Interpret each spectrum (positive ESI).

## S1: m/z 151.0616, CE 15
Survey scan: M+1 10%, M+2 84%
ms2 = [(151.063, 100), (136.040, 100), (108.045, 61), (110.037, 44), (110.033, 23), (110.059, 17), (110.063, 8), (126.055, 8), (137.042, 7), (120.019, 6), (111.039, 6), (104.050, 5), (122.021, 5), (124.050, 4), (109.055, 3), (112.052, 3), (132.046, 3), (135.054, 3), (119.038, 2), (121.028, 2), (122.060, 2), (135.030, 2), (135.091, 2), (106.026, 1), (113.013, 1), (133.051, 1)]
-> Best ion formula, uncertain: C6H7N4O+. This scan alone may not settle the call. Retention time: 79 s.

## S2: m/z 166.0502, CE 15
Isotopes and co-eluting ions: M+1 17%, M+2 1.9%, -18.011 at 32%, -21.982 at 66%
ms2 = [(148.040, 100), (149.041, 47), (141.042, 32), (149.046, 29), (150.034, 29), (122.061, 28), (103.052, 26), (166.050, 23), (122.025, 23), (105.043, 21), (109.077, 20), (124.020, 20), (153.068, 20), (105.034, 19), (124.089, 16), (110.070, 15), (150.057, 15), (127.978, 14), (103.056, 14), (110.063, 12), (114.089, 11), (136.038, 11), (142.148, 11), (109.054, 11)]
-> Best ion formula, uncertain: C8H8NO3+. Retention time: 90 s.

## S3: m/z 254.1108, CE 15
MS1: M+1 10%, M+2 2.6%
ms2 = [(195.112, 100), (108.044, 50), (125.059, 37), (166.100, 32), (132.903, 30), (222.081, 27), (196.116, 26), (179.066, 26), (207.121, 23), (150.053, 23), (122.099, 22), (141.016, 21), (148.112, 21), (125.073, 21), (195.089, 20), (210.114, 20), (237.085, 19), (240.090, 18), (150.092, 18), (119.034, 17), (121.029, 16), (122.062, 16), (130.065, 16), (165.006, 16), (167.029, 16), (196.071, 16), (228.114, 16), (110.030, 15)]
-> Mass differences fit NH3 to 237.085. Retention time: 98 s.

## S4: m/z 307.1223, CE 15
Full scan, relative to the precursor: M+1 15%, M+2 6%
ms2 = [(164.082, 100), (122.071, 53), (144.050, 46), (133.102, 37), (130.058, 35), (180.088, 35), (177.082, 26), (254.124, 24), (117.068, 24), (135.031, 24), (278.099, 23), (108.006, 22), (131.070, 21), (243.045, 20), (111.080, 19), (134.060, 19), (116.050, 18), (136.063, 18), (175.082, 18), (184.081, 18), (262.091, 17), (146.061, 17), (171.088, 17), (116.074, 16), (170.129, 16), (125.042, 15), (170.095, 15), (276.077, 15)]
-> Mass differences fit C5H8O4 to 175.082. Small ions: 133.102 C10H13+, 116.050 C8H6N+. Retention time: 103 s.

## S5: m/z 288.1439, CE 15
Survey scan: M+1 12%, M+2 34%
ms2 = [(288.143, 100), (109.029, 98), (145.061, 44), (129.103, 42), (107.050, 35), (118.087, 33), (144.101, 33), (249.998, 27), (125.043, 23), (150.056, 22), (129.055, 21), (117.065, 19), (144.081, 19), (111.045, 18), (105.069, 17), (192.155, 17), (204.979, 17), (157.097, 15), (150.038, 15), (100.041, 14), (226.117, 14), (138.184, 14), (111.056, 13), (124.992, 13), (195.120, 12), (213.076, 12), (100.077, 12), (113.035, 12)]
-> Small ions: 144.081 C10H10N+, 118.087 C5H12NO2+, 117.065 C4H9N2O2+, 111.056 C5H7N2O+, 107.050 C7H7O+. Retention time: 104 s.

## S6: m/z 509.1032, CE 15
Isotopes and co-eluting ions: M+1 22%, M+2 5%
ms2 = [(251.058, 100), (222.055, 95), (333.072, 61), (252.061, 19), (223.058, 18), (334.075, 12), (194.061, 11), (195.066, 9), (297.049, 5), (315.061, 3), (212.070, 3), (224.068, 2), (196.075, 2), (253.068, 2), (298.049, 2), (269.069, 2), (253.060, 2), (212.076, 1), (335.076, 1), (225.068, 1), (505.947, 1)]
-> Formula candidates: C21H21N2O13+, score 0.32. Mass differences fit C6H8O6 to 333.072. Retention time: 106 s.

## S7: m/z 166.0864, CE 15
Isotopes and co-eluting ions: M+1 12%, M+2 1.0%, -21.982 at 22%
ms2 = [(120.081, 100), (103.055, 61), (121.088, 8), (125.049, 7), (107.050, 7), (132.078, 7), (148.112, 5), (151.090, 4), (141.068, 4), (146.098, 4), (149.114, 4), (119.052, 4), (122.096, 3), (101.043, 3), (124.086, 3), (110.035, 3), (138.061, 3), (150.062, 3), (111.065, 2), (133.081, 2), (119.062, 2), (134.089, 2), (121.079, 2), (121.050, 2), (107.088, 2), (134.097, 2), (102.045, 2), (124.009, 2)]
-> Likely formula C9H11NO2 ([M+H]+, ion C9H12NO2+). Retention time: 110 s.
Peaks:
  m/z 120.081 C8H10N+ (CH2O2 lost)
  m/z 107.050 C7H7O+ (C2H5NO lost)
  m/z 103.055 C8H7+ (CH5NO2 lost)
Candidates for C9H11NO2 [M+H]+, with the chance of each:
  Phenylalanine, NC(Cc1ccccc1)C(=O)O: 25%
  not listed: 75%

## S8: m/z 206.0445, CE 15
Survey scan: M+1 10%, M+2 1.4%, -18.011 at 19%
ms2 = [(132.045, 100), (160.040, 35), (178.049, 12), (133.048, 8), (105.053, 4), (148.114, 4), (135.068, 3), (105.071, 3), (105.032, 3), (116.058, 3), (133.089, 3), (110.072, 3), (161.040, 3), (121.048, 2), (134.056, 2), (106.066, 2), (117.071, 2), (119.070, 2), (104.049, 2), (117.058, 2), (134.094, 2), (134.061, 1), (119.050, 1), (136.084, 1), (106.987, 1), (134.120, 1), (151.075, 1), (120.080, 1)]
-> The ion is C10H8NO4+. This scan alone may not settle the call. Retention time: 113 s.
Peaks:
  m/z 178.049 C9H8NO3+ (CO lost)
  m/z 160.040 C9H6NO2+ (CH2O2 lost)
  m/z 132.045 C8H6NO+ (C2H2O3 lost)
Candidates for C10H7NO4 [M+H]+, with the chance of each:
  xanthurenic acid, O=C(O)c1cc(O)c2cccc(O)c2n1: 23%
  3-hydroxykynurenic acid, O=C(O)c1[nH]c2ccccc2c(=O)c1O: 4%
  not listed: 73%

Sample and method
Mass spectrometer: Waters SYNAPT G2-S
